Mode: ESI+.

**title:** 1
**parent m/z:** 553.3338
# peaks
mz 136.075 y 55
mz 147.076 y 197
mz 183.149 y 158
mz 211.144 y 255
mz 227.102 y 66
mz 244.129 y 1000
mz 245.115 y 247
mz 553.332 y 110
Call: Tentatively CC(C)CC(N)C(=O)N1CCCC1C(=O)NC(C(=O)N1CCCC1C(=O)NC(CCC(N)=O)C(=O)O)C(C)C or a related isomer (C26H44N6O7, [M+H]+). Elutes at 188 s.
Candidates for C26H44N6O7 [M+H]+, with the chance of each: CC(C)CC(N)C(=O)N1CCCC1C(=O)NC(C(=O)N1CCCC1C(=O)NC(CCC(N)=O)C(=O)O)C(C)C: 0.58; CCC(C)C(N)C(=O)N1CCCC1C(=O)NC(C(=O)N1CCCC1C(=O)NC(CCC(N)=O)C(=O)O)C(C)C (in silico): 0.05; something else: 0.37
Peak assignments: 553.332 C26H45N6O7+ precursor; 244.129 C10H18N3O4+; 211.144 C11H19N2O2+; 183.149 C10H19N2O+; 147.076 C5H11N2O3+; 136.075 C8H10NO+

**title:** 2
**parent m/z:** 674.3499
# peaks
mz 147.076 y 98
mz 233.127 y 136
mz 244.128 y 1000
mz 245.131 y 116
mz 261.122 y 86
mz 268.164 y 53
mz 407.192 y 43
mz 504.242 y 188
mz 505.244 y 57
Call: Tentatively CC(N)C(=O)NC(C(=O)N1CCCC1C(=O)NC(Cc1ccc(O)cc1)C(=O)N1CCCC1C(=O)NC(CCC(N)=O)C(=O)O)C(C)C or a related isomer (C32H47N7O9, [M+H]+). Elutes at 182 s.
Candidates for C32H47N7O9 [M+H]+, with the chance of each: CC(N)C(=O)NC(C(=O)N1CCCC1C(=O)NC(Cc1ccc(O)cc1)C(=O)N1CCCC1C(=O)NC(CCC(N)=O)C(=O)O)C(C)C: 0.51; something else: 0.49
Peak assignments: 268.164 C13H22N3O3+; 261.122 C14H17N2O3+; 233.127 C13H17N2O2+; 147.076 C5H11N2O3+

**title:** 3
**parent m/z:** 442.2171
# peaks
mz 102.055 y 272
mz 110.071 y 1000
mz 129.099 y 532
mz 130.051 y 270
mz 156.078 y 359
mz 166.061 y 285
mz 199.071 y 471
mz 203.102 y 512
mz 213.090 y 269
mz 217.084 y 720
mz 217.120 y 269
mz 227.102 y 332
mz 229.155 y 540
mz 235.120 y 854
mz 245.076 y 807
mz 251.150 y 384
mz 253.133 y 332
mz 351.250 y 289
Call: By mass alone: 102.055 C4H8NO2+. Elutes at 189 s.

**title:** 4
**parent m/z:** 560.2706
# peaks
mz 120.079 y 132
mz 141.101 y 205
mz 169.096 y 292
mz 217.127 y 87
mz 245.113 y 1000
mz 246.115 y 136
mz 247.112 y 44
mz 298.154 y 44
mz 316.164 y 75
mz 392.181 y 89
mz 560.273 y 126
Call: Likely CC(N)C(=O)N1CCCC1C(=O)NC(Cc1ccccc1)C(=O)N1CCCC1C(=O)NC(CCC(=O)O)C(=O)O or a close isomer (C27H37N5O8, [M+H]+). Likely class: Polypeptides. Elutes at 200 s.
Candidates for C27H37N5O8 [M+H]+, with the chance of each: CC(N)C(=O)N1CCCC1C(=O)NC(Cc1ccccc1)C(=O)N1CCCC1C(=O)NC(CCC(=O)O)C(=O)O: 0.76; something else: 0.24
Peak assignments: 560.273 C27H38N5O8+ precursor; 316.164 C17H22N3O3+; 298.154 C17H20N3O2+; 247.112 C18H15O+; 245.113 C10H17N2O5+; 217.127 C8H17N4O3+; 169.096 C8H13N2O2+; 141.101 C7H13N2O+; 120.079 C8H10N+

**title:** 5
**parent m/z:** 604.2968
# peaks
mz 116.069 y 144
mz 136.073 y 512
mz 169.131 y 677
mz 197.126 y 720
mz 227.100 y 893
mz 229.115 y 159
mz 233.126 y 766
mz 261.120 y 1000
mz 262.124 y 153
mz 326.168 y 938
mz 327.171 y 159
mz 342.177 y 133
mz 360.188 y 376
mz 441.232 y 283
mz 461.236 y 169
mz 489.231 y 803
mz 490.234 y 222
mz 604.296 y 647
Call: Likely beta-casochemotide-1, CC(C)C(NC(=O)C1CCCN1C(=O)C(N)Cc1ccc(O)cc1)C(=O)NC(CCC(=O)O)C(=O)N1CCCC1C(=O)O or a close isomer (C29H41N5O9, [M+H]+). Likely class: Polypeptides. Elutes at 193 s.
Candidates for C29H41N5O9 [M+H]+, with the chance of each: beta-casochemotide-1, CC(C)C(NC(=O)C1CCCN1C(=O)C(N)Cc1ccc(O)cc1)C(=O)NC(CCC(=O)O)C(=O)N1CCCC1C(=O)O: 0.74; something else: 0.26
Peak assignments: 604.296 C29H42N5O9+ precursor; 489.231 C24H33N4O7+; 461.236 C23H33N4O6+; 441.232 C20H33N4O7+

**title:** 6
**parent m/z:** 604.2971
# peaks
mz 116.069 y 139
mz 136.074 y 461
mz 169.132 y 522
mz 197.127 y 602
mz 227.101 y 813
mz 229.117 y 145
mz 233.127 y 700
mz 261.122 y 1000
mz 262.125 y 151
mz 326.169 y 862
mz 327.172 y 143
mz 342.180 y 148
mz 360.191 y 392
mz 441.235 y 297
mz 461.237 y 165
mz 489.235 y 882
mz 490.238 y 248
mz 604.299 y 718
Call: Likely beta-casochemotide-1, CC(C)C(NC(=O)C1CCCN1C(=O)C(N)Cc1ccc(O)cc1)C(=O)NC(CCC(=O)O)C(=O)N1CCCC1C(=O)O or a close isomer (C29H41N5O9, [M+H]+). Likely class: Polypeptides. Elutes at 191 s.
Candidates for C29H41N5O9 [M+H]+, with the chance of each: beta-casochemotide-1, CC(C)C(NC(=O)C1CCCN1C(=O)C(N)Cc1ccc(O)cc1)C(=O)NC(CCC(=O)O)C(=O)N1CCCC1C(=O)O: 0.74; something else: 0.26
Peak assignments: 604.299 C29H42N5O9+ precursor; 342.180 C19H24N3O3+; 326.169 C15H24N3O5+; 261.122 C14H17N2O3+; 233.127 C13H17N2O2+; 229.117 C10H17N2O4+; 227.101 C10H15N2O4+; 197.127 C10H17N2O2+; 169.132 C9H17N2O+; 136.074 C8H10NO+; 116.069 C5H10NO2+

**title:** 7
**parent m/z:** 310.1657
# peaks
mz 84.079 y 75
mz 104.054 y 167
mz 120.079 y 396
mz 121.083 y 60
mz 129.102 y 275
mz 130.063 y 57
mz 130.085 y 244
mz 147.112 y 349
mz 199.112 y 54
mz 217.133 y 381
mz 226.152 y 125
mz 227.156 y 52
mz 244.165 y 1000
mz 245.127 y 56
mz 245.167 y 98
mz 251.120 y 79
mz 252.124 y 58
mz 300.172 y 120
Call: By mass alone: 84.079 C5H10N+. Elutes at 192 s.

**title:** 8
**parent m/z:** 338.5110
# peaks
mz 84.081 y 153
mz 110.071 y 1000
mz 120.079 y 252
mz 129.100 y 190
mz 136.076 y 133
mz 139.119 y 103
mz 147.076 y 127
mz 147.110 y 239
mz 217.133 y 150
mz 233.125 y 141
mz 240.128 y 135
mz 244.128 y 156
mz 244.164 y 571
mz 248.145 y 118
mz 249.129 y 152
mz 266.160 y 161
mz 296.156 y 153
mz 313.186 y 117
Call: By mass alone: 84.081 C5H10N+. Commonly read as 84.081 (lysine or pipecolate immonium), though other structures fit. Elutes at 190 s.

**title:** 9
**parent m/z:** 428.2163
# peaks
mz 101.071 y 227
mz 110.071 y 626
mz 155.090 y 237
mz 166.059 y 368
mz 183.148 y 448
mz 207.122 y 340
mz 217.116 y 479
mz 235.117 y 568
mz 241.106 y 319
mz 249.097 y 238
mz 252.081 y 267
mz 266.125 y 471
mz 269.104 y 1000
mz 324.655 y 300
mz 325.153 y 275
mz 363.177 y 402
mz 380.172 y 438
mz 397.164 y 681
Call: By mass alone: 101.071 C4H9N2O+. Elutes at 177 s.

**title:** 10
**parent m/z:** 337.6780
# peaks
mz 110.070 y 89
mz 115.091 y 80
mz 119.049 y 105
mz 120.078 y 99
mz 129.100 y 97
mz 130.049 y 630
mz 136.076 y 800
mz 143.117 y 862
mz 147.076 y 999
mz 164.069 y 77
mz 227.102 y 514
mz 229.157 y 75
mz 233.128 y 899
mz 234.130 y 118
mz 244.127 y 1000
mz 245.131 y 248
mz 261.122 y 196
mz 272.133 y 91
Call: By mass alone: 130.049 C5H8NO3+. Elutes at 183 s.

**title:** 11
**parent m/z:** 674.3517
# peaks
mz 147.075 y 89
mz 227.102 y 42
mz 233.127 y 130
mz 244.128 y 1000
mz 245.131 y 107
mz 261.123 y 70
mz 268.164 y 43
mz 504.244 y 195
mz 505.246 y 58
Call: Tentatively CC(N)C(=O)NC(C(=O)N1CCCC1C(=O)NC(Cc1ccc(O)cc1)C(=O)N1CCCC1C(=O)NC(CCC(N)=O)C(=O)O)C(C)C or a related isomer (C32H47N7O9, [M+H]+). Elutes at 179 s.
Candidates for C32H47N7O9 [M+H]+, with the chance of each: CC(N)C(=O)NC(C(=O)N1CCCC1C(=O)NC(Cc1ccc(O)cc1)C(=O)N1CCCC1C(=O)NC(CCC(N)=O)C(=O)O)C(C)C: 0.51; something else: 0.49
Peak assignments: 268.164 C13H22N3O3+; 261.123 C14H17N2O3+; 233.127 C13H17N2O2+; 147.075 C5H11N2O3+

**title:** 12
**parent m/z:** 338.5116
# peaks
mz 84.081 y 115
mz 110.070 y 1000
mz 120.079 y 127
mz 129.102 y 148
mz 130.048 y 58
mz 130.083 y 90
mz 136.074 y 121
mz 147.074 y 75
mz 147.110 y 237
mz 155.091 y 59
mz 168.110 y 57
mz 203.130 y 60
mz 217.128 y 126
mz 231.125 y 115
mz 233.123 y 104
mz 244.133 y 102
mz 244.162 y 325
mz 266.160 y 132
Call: By mass alone: 129.102 C6H13N2O+, 84.081 C5H10N+. Elutes at 192 s.

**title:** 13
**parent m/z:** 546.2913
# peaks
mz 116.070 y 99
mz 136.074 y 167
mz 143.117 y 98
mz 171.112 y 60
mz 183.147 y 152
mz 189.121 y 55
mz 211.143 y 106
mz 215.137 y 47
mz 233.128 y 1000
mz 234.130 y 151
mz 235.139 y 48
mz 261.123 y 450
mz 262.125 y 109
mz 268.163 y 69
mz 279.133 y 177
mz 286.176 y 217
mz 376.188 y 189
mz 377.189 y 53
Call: Tentatively CC(N)C(=O)NC(C(=O)N1CCCC1C(=O)NC(Cc1ccc(O)cc1)C(=O)N1CCCC1C(=O)O)C(C)C or a related isomer (C27H39N5O7, [M+H]+). Likely class: Polypeptides. Elutes at 201 s.
Candidates for C27H39N5O7 [M+H]+, with the chance of each: CC(N)C(=O)NC(C(=O)N1CCCC1C(=O)NC(Cc1ccc(O)cc1)C(=O)N1CCCC1C(=O)O)C(C)C: 0.62; something else: 0.38
Peak assignments: 286.176 C13H24N3O4+; 279.133 C14H19N2O4+; 268.163 C13H22N3O3+; 261.123 C14H17N2O3+; 235.139 C8H19N4O4+; 233.128 C13H17N2O2+; 215.137 C10H19N2O3+; 211.143 C11H19N2O2+; 183.147 C10H19N2O+; 171.112 C8H15N2O2+; 143.117 C7H15N2O+; 136.074 C8H10NO+; 116.070 C5H10NO2+

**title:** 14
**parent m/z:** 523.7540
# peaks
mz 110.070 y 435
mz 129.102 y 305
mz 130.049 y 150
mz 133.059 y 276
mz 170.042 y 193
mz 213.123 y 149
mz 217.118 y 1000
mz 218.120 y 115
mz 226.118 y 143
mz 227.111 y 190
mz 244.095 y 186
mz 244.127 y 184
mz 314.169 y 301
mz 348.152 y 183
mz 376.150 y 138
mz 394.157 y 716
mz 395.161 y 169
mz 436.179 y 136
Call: By mass alone: 130.049 C5H8NO3+, 129.102 C6H13N2O+. Elutes at 171 s.

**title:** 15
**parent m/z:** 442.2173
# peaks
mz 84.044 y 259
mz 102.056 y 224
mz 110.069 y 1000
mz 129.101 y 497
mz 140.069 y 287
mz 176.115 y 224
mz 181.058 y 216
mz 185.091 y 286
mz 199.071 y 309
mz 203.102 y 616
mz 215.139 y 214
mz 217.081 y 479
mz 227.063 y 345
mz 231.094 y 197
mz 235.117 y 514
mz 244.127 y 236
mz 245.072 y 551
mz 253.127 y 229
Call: By mass alone: 84.044 C4H6NO+. Commonly read as 84.044 (glutamate or glutamine fragment), though other structures fit. Elutes at 195 s.

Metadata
Sample origin: Staphylococcus aureus
Instrument: impact
Study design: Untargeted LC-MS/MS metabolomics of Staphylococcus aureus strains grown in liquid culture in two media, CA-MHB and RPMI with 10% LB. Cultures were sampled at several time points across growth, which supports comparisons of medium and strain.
Time: 0.75 h
Medium: RPMI + 10% LB
Method: positive polarity, MS2
Strain: D712
Title: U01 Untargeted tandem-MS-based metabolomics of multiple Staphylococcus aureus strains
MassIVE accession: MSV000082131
